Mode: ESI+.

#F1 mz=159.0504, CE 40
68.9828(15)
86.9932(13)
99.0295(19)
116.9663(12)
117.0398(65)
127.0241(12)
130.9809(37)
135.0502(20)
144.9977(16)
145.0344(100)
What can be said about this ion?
Likely magnesium adduct ion: MgC5H11O4+. Estimated probability 0.80. The spectrum may be mixed. RT 1.1 min.

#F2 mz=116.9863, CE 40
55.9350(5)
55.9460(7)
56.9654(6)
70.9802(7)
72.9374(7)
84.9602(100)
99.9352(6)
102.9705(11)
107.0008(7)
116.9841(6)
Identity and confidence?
Likely inorganic or metal-containing ion. Estimated probability 0.80. The spectrum may be mixed. RT 1.1 min.

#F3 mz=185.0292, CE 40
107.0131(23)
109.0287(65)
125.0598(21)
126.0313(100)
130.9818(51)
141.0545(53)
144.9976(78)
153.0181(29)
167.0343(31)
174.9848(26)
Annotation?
Unassigned. The spectrum may be mixed. RT 1.1 min.

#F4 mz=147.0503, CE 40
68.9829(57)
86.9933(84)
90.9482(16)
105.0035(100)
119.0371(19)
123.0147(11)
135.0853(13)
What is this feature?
Likely magnesium adduct ion: MgC4H11O4+. Estimated probability 0.54. The spectrum may be mixed. RT 1.1 min.

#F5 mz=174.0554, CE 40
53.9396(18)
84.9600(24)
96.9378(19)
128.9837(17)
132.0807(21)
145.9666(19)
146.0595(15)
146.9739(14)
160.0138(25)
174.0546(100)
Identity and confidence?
Not annotated. The spectrum may be mixed. RT 1.0 min.

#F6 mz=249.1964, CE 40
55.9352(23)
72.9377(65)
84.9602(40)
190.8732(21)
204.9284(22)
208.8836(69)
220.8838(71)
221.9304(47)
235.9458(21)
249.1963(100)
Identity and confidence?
Likely inorganic or metal-containing ion. A better scan would help confirm this. Estimated probability 0.78. The spectrum may be mixed. RT 1.1 min.

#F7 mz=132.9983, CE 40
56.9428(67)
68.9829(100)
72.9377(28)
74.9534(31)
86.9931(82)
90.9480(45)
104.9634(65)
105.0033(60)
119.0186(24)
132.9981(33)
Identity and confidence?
Likely magnesium adduct ion: MgC2H5O5+. Estimated probability 0.84. The spectrum may be mixed. RT 1.1 min.

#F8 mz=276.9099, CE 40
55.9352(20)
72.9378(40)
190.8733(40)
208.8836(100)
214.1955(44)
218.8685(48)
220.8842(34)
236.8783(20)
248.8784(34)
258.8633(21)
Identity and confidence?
Likely inorganic or metal-containing ion. Estimated probability 0.80. The spectrum may be mixed. RT 1.1 min.

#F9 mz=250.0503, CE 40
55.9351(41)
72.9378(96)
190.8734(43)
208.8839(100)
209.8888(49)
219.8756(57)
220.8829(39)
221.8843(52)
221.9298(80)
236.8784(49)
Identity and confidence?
Likely inorganic or metal-containing ion. Estimated probability 0.80. The spectrum may be mixed. RT 1.1 min.

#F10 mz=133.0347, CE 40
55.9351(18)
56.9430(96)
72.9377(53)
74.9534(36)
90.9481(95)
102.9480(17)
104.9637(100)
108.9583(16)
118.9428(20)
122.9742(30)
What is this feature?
Likely inorganic or metal-containing ion. Estimated probability 0.80. The spectrum may be mixed. RT 1.0 min.

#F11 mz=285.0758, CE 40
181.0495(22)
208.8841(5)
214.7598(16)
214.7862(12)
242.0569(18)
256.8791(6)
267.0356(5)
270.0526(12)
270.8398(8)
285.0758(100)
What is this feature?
The ion is C16H13O5+. The spectrum may be mixed. RT 1.1 min.

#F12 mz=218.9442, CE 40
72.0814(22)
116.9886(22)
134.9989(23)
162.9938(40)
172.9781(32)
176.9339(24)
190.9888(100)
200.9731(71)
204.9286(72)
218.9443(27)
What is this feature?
Likely inorganic or metal-containing ion. Estimated probability 0.80. The spectrum may be mixed. RT 1.1 min.

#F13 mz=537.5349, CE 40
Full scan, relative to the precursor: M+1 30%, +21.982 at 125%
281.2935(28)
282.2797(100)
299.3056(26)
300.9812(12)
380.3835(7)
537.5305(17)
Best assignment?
Tentatively N-[2-(hexadecanoylamino)ethyl]hexadecanamide, CCCCCCCCCCCCCCCC(=O)NCCNC(=O)CCCCCCCCCCCCCCC or a related isomer (C34H68N2O2, [M+H]+). Likely class: Fatty Acyls. Estimated probability 0.50. RT 1.1 min.
Chance of each structure for C34H68N2O2 [M+H]+: N-[2-(hexadecanoylamino)ethyl]hexadecanamide, CCCCCCCCCCCCCCCC(=O)NCCNC(=O)CCCCCCCCCCCCCCC: 0.43 | something else: 0.57

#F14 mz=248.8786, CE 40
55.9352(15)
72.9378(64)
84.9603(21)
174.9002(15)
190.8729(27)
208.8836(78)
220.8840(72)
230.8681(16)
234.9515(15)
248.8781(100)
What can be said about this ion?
Likely inorganic or metal-containing ion. Estimated probability 0.80. The spectrum may be mixed. RT 1.1 min.

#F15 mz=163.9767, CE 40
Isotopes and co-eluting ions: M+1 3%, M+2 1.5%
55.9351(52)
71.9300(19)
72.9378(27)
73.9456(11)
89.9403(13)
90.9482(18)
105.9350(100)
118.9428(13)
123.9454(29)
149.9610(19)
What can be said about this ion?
Likely inorganic or metal-containing ion. Estimated probability 0.80. RT 1.1 min.

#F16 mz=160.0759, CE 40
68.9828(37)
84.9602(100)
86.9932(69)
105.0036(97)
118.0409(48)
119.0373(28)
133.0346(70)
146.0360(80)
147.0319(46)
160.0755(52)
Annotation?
Ion formula probably C10H10NO+. May be an in-source fragment. Some main peaks are unassigned, so the spectrum may be mixed. The spectrum may be mixed. RT 1.1 min.

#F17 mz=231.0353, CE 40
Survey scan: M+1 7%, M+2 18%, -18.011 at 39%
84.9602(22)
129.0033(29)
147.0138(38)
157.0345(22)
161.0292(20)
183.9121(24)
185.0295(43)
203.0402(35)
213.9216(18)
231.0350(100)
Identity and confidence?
Losses from the precursor: CO to 203.0402, CH2O2 to 185.0295, C2H2O3 to 157.0345. RT 1.1 min.

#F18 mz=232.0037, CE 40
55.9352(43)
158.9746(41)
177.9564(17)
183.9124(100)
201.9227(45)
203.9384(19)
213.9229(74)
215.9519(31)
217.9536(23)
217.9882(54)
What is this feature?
Likely inorganic or metal-containing ion. Estimated probability 0.80. The spectrum may be mixed. RT 1.0 min.

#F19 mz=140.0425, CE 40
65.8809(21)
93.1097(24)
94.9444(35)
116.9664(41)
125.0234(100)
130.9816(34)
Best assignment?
Ion formula probably C7H7O3+. The selected precursor is its M+1 isotope peak. The spectrum may be mixed. RT 1.1 min.

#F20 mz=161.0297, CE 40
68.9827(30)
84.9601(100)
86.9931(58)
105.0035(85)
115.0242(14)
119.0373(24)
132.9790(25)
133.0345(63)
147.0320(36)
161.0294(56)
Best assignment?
Likely magnesium adduct ion: MgC4H9O5+. Estimated probability 0.71. The spectrum may be mixed. RT 1.1 min.

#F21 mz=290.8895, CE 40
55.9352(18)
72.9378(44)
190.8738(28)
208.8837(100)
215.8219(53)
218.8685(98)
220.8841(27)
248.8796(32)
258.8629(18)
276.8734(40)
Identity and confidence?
Likely inorganic or metal-containing ion. Estimated probability 0.80. The spectrum may be mixed. RT 1.1 min.

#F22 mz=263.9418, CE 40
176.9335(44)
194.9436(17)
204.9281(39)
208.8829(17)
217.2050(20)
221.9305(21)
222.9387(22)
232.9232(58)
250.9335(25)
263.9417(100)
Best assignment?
Likely inorganic or metal-containing ion. Estimated probability 0.80. The spectrum may be mixed. RT 1.1 min.

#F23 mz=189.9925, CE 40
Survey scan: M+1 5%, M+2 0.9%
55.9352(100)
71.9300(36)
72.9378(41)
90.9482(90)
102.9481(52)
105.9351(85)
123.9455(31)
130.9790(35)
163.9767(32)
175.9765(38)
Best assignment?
Likely inorganic or metal-containing ion. Estimated probability 0.80. RT 1.1 min.

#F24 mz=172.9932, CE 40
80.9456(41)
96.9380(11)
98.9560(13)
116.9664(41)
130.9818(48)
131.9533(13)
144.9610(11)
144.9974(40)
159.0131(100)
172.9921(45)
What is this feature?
Likely inorganic or metal-containing ion. Estimated probability 0.80. The spectrum may be mixed. RT 1.1 min.

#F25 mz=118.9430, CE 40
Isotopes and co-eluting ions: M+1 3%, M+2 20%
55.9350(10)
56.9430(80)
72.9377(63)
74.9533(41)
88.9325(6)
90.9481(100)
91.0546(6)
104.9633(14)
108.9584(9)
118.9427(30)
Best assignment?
Likely inorganic or metal-containing ion. Estimated probability 0.80. RT 1.0 min.

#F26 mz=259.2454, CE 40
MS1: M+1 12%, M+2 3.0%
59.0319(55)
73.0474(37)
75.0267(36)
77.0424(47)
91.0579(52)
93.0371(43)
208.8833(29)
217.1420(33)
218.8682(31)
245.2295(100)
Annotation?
Not annotated. RT 1.1 min.

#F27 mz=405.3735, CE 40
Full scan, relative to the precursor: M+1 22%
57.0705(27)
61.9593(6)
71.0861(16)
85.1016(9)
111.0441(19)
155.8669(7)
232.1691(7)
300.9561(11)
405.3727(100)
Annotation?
Peaks explained: 111.0441 C6H7O2+, 57.0705 C4H9+. Tentatively 5-henicosylbenzene-1,3-diol, CCCCCCCCCCCCCCCCCCCCCc1cc(O)cc(O)c1 or a related isomer (C27H48O2, [M+H]+). Likely class: Phenols. Estimated probability 0.54. RT 1.0 min.
Chance of each structure for C27H48O2 [M+H]+: 5-henicosylbenzene-1,3-diol, CCCCCCCCCCCCCCCCCCCCCc1cc(O)cc(O)c1: 0.29 | 4-henicosoxyphenol, CCCCCCCCCCCCCCCCCCCCCOc1ccc(O)cc1: 0.03 | something else: 0.68

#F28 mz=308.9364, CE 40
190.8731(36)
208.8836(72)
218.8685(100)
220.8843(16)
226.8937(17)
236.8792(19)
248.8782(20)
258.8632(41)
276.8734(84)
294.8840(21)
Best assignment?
Likely inorganic or metal-containing ion. Estimated probability 0.80. The spectrum may be mixed. RT 1.1 min.

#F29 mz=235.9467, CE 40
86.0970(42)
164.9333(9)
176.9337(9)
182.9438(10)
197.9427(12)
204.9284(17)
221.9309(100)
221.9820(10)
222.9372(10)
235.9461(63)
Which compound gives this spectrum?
Likely inorganic or metal-containing ion. Estimated probability 0.80. The spectrum may be mixed. RT 1.1 min.

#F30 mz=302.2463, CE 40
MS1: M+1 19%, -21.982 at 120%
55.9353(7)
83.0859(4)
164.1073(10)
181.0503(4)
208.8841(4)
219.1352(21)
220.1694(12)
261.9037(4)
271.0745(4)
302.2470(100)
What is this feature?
By mass alone: 164.1073 C10H14NO+, 83.0859 C6H11+. RT 1.0 min.

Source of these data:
Organism: Triticum aestivum
Instrument: Thermo Q Exactive HF-X Orbitrap
Sample metadata: material: grain; method: positive polarity, C18; strain: Zhengmai 7698; extract: 80% methanol; sample source: wheat grains; chromatography: Reversed phase; Thermo Hypersil GOLD C18 (100 x 2.1mm, 1.9um)
Project: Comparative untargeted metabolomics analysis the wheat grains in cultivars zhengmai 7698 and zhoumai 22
